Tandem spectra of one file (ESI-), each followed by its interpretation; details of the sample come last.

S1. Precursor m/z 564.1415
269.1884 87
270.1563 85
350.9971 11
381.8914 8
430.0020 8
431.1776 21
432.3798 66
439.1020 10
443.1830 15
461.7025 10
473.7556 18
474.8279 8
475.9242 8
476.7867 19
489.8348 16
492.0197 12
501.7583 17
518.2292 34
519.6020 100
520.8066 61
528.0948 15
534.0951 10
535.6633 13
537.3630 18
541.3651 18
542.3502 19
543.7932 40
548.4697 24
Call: Ion formula probably C26H27O14-. What was isolated is the M+1 isotope of that ion. The spectrum may be mixed. Retention 6346 s. Energy setting: 35.

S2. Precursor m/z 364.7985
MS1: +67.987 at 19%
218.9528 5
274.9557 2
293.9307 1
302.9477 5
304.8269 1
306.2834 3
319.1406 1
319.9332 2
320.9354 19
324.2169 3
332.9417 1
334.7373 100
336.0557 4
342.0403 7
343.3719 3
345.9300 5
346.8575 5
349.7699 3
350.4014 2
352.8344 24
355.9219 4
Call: Likely inorganic or metal-containing ion. (p = 0.65). Retention 6337 s. Energy setting: 35.

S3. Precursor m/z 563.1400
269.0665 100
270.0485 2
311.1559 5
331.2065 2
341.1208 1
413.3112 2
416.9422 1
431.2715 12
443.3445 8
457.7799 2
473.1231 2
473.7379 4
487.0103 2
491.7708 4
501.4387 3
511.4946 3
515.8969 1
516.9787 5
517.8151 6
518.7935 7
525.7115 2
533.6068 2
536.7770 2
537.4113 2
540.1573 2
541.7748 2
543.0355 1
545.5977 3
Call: Ion formula probably C26H27O14-. (p = 0.85) The spectrum may be mixed. Retention 6343 s. Energy setting: 35.
Assigned peaks: 269.0665 C12H13O7-

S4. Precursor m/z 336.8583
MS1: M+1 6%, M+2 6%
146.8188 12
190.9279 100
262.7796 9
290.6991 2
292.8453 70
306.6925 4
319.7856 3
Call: Likely inorganic or metal-containing ion. (p = 0.65). Retention 6342 s. Energy setting: 35.

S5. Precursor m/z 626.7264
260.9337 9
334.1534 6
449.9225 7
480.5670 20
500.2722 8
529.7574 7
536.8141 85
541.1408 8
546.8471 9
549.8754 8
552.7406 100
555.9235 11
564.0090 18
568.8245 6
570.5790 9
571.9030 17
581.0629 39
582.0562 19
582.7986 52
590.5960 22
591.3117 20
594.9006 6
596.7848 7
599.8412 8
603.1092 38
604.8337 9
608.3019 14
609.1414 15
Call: Likely inorganic or metal-containing ion. (p = 0.65) The spectrum may be mixed. Retention 6333 s. Energy setting: 35.

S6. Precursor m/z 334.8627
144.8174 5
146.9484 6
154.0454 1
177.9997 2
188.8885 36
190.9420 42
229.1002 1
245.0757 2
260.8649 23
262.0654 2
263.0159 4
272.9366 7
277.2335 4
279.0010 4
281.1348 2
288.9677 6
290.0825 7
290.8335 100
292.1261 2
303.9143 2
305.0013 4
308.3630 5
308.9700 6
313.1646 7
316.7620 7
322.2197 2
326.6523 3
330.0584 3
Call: Likely inorganic or metal-containing ion. (p = 0.65). Retention 6321 s. Energy setting: 35.

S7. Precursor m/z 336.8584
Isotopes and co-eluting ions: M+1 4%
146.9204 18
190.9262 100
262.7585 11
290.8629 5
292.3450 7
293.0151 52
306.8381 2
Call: Likely inorganic or metal-containing ion. (p = 0.65). Retention 6338 s. Energy setting: 35.

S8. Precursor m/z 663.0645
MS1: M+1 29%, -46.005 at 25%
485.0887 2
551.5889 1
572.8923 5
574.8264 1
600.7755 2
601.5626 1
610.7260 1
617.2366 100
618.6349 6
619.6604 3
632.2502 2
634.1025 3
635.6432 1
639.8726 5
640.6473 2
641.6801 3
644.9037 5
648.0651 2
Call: Likely inorganic or metal-containing ion. (p = 0.65). Retention 6316 s. Energy setting: 35.

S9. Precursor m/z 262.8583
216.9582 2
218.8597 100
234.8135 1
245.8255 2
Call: Likely inorganic or metal-containing ion. (p = 0.65) The spectrum may be mixed. Retention 6327 s. Energy setting: 35.

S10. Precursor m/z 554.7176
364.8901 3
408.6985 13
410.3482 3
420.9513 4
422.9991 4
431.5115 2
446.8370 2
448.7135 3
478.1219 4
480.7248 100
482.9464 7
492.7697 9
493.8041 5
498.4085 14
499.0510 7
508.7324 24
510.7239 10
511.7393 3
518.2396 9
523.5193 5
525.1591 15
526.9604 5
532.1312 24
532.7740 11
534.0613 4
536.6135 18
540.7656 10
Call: Likely inorganic or metal-containing ion. (p = 0.65). Retention 6336 s. Energy setting: 35.

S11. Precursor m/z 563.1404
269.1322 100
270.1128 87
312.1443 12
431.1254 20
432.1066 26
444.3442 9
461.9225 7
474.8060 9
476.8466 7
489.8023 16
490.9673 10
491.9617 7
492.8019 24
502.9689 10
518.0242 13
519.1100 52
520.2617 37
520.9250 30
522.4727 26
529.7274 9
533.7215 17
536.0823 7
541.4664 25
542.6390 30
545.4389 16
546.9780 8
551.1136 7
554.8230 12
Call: Composition C26H27O14-; not identified further. A better scan would help confirm this. The spectrum may be mixed. Retention 6336 s. Energy setting: 35.

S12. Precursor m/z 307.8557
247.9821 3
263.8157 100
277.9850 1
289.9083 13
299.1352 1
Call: Likely inorganic or metal-containing ion. (p = 0.65). Retention 6324 s. Energy setting: 35.

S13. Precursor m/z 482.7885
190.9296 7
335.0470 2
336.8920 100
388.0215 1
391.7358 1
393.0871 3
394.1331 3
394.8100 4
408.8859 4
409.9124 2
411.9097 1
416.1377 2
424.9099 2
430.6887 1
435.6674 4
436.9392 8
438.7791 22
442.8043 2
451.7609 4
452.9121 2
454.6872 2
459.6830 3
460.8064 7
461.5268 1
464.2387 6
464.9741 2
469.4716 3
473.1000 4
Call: Likely inorganic or metal-containing ion. (p = 0.65) The spectrum may be mixed. Retention 6318 s. Energy setting: 35.

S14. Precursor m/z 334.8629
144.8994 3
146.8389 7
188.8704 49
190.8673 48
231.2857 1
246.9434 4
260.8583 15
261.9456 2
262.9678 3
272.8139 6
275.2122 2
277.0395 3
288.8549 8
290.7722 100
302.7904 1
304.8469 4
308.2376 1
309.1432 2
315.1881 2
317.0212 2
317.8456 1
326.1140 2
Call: Likely inorganic or metal-containing ion. (p = 0.65). Retention 6319 s. Energy setting: 35.

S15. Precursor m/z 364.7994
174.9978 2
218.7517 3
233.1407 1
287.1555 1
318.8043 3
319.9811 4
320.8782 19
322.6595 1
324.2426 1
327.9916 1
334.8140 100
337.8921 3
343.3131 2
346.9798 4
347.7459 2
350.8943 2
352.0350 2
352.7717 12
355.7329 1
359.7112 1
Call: Likely inorganic or metal-containing ion. (p = 0.65). Retention 6333 s. Energy setting: 35.

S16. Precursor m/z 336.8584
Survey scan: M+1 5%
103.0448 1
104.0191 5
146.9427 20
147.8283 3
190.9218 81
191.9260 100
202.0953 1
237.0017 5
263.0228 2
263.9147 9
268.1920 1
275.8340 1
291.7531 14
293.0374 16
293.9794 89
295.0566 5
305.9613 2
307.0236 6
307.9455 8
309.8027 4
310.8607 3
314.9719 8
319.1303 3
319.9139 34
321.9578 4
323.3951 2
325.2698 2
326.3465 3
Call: Likely inorganic or metal-containing ion. (p = 0.65). Retention 6332 s. Energy setting: 35.

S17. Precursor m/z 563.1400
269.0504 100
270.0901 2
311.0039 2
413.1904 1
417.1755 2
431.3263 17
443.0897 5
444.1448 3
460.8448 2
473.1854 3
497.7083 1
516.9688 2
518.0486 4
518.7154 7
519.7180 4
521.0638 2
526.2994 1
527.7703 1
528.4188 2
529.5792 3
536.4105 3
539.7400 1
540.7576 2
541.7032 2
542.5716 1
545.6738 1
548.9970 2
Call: Likely formula C26H28O14 ([M-H]-, ion C26H27O14-). (p = 0.86) The spectrum may be mixed. Retention 6339 s. Energy setting: 35.
Assigned peaks: 269.0504 C8H13O10-
Possible structures for C26H28O14 [M-H]- (probability): Apiin, O=c1cc(-c2ccc(O)cc2)oc2cc(OC3OC(CO)C(O)C(O)C3OC3OCC(O)(CO)C3O)cc(O)c12: 19%; O=c1cc(-c2ccc(O)cc2)oc2cc(OC3OC(CO)C(OC4OCC(O)(CO)C4O)C(O)C3O)cc(O)c12: 5%; O=c1cc(-c2ccc(OC3OC(CO)C(OC4OC(CO)C(O)C4O)C(O)C3O)cc2)oc2cc(O)cc(O)c12: 4%; other: 72%

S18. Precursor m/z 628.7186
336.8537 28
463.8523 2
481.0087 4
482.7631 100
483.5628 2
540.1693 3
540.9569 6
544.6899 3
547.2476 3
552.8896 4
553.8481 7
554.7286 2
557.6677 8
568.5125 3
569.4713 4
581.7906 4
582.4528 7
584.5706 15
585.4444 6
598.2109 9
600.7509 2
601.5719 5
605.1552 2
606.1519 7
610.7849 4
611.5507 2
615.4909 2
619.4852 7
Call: Likely inorganic or metal-containing ion. (p = 0.65). Retention 6320 s. Energy setting: 35.

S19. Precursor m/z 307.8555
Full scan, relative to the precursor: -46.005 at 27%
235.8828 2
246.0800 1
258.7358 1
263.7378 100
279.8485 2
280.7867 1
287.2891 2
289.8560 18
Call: Likely inorganic or metal-containing ion. (p = 0.65). Retention 6329 s. Energy setting: 35.

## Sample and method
Listed for the study as a whole: Petroselinum crispum, blank sample
Acquired on: LTQ-FT (Thermo Fisher Scientific)
Sample: treatment: cultivation shelf grown; cultivar: Paramount; organism: Petroselinum crispum; tissue: root
Title: LC-MS analysis of parsley
Repository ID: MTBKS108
